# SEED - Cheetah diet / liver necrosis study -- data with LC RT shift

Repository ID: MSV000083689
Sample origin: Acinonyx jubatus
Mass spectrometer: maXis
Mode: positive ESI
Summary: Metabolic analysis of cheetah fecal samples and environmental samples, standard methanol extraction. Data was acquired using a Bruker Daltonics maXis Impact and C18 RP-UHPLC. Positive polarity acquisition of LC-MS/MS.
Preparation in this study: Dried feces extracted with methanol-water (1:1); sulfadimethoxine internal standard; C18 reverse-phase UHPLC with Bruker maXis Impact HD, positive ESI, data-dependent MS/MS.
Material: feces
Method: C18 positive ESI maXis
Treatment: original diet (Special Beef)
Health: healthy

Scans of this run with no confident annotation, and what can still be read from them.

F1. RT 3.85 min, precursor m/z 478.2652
strong (>30%): 354.2274 [C19H32NO5+] 147.1163 [C11H15+] 126.0225 175.1118 [C12H15O+] 193.1217 [C12H17O2+]
medium (5-30%): 157.1021 [C12H13+] 203.1195 85.0282 [C4H5O2+] 120.0816 [C8H10N+] 355.2283 104.0532 158.1003 231.1155 165.1269 [C11H17O+] 86.0967 [C5H12N+] 215.1371 353.2350 [C21H29N4O+] 144.1024 [C7H14NO2+] 129.1005 185.1646 [C10H21N2O+] 119.0869 187.1453 97.0606 133.0998 197.1292 [C10H17N2O2+] 162.1133 [C7H16NO3+] 204.1219 305.1786 116.0684 242.1531 [C16H20NO+] 185.1320 [C14H17+] 176.1129 123.0423 136.0759 [C8H10NO+] 121.0859 318.1345 [C17H20NO5+]
Interpretation: Tentative composition C23H36N5O6+. The call may need more than this one scan. Estimated probability 0.60.
Possible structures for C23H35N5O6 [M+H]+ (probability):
  CC(C)C(NC(=O)C(NC(=O)C(Cc1ccccc1)NC(=O)C(N)CC(N)=O)C(C)C)C(=O)O (in silico), p=0.12
  other, p=0.88

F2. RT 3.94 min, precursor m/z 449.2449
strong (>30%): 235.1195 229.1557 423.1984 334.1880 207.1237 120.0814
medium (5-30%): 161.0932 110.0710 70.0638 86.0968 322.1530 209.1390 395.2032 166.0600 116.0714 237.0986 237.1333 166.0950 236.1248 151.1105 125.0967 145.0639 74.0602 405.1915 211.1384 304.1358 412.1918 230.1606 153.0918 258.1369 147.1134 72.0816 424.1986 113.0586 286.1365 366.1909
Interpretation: Reads as magnesium adduct ion (MgC17H37N4O8+). Estimated probability 0.81.

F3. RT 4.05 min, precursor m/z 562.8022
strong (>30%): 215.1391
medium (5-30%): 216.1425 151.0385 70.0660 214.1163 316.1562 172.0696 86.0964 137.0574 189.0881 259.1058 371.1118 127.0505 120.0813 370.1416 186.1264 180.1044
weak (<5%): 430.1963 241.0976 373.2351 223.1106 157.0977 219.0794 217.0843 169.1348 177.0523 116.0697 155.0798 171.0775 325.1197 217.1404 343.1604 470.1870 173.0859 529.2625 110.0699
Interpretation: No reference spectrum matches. No confident formula. By mass alone: 127.0505 C5H7N2O2+, 120.0813 C8H10N+, 86.0964 C5H12N+.
